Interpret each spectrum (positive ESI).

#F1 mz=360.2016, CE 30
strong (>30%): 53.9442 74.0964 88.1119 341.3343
Tentative composition C17H30NO7+. A better scan would help confirm this. The spectrum may be mixed. RT 29.0 min.
Fragment ions: m/z 88.1119 C5H14N+ | m/z 74.0964 C4H12N+

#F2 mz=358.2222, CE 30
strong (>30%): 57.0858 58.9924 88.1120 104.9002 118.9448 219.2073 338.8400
Tentative composition C18H32NO6+. A better scan would help confirm this. Much of the strong signal is not assigned to this ion. The spectrum may be mixed. RT 29.0 min.

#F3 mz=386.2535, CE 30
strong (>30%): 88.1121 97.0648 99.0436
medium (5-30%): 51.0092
Tentative composition C20H36NO6+. The spectrum may be mixed. RT 29.0 min.
Chance of each structure for C20H35NO6 [M+H]+: C=CC(=O)OCCNC(=O)OCCCCCC(=O)OCC(CC)CCCC 11% | something else 89%
Fragment ions: m/z 99.0436 C5H7O2+ | m/z 97.0648 C6H9O+ | m/z 88.1121 C5H14N+

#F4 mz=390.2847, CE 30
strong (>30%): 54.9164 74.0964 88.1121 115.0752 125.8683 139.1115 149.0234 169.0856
Tentative composition C20H40NO6+. A better scan would help confirm this. The spectrum may be mixed. RT 29.0 min.
Fragment ions: m/z 169.0856 C9H13O3+ | m/z 149.0234 C8H5O3+ | m/z 139.1115 C9H15O+ | m/z 115.0752 C6H11O2+ | m/z 88.1121 C5H14N+ | m/z 74.0964 C4H12N+

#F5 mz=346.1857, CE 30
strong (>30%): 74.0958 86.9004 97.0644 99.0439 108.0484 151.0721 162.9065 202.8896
Ion formula C16H28NO7+; adduct and structure open. A better scan would help confirm this. Much of the strong signal is not assigned to this ion. The spectrum may be mixed. RT 29.0 min.

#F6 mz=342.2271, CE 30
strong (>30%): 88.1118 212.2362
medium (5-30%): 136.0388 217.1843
Tentative composition C18H32NO5+. Another ion of the same compound would help confirm this. The spectrum may be mixed. RT 29.0 min.
Fragment ions: m/z 212.2362 C14H30N+ | m/z 136.0388 C7H6NO2+ | m/z 88.1118 C5H14N+

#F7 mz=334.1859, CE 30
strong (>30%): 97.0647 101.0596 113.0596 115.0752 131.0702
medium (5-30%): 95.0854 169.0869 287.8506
C15H28NO7+; most likely C15H24O7 as [M+NH4]+. No structure assigned. The spectrum may be mixed. RT 29.0 min.
Fragment ions: m/z 131.0702 C6H11O3+ | m/z 115.0752 C6H11O2+ | m/z 113.0596 C6H9O2+ | m/z 101.0596 C5H9O2+ | m/z 97.0647 C6H9O+ | m/z 95.0854 C7H11+

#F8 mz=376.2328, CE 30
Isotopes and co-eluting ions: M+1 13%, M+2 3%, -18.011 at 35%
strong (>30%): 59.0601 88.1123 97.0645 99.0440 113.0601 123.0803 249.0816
Tentative composition C18H34NO7+. RT 29.0 min.
Fragment ions: m/z 123.0803 C8H11O+ | m/z 113.0601 C6H9O2+ | m/z 99.0440 C5H7O2+ | m/z 97.0645 C6H9O+ | m/z 88.1123 C5H14N+

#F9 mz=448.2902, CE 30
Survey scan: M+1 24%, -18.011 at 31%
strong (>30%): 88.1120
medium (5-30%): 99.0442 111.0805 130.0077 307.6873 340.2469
Ion formula C22H42NO8+; adduct and structure open. A better scan would help confirm this. RT 29.0 min.
Fragment ions: m/z 340.2469 C19H34NO4+ | m/z 111.0805 C7H11O+ | m/z 99.0442 C5H7O2+

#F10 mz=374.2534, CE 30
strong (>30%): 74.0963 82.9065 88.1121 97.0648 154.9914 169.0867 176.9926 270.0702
Tentative composition C19H36NO6+. The spectrum may be mixed. RT 29.0 min.

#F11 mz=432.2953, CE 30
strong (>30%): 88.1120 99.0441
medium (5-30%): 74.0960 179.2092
Tentative composition C22H42NO7+. The spectrum may be mixed. RT 29.0 min.
Fragment ions: m/z 99.0441 C5H7O2+ | m/z 88.1120 C5H14N+ | m/z 74.0960 C4H12N+

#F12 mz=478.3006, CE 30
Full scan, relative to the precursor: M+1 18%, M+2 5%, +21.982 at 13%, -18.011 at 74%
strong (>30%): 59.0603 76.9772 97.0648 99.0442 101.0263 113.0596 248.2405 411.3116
Tentative composition C23H44NO9+. Another ion of the same compound would help confirm this. RT 29.0 min.
Fragment ions: m/z 113.0596 C6H9O2+ | m/z 99.0442 C5H7O2+ | m/z 97.0648 C6H9O+

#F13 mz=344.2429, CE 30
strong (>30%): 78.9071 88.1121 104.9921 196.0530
Tentative composition C18H34NO5+. The spectrum may be mixed. RT 29.0 min.
Fragment ions: m/z 88.1121 C5H14N+

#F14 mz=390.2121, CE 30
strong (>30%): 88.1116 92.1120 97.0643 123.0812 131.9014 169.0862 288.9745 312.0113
Tentative composition C18H32NO8+. A better scan would help confirm this. The spectrum may be mixed. RT 29.0 min.

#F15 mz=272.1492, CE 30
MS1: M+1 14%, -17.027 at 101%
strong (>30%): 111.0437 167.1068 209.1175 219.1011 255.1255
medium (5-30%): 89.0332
Tentative composition C13H22NO5+. RT 29.0 min.
Fragment ions: m/z 219.1011 C13H15O3+ (2 H2O + NH3 lost) | m/z 209.1175 C12H17O3+ (CH5NO2 lost) | m/z 167.1068 C10H15O2+ | m/z 111.0437 C6H7O2+

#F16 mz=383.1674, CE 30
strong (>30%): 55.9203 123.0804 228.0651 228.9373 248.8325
Ion formula C17H28NaO8+; adduct and structure open. Another ion of the same compound would help confirm this. The spectrum may be mixed. RT 29.0 min.

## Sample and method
Species: Caenorhabditis elegans
Instrument: Thermo Orbitrap ID-X Tribrid
Method: positive mode lipidomics, C18
Time: day 1 adult
Medium: NGM plates with OP50, 51 mM NaCl
Material: whole worms (day 1 adults)
Genotype: wild type
Run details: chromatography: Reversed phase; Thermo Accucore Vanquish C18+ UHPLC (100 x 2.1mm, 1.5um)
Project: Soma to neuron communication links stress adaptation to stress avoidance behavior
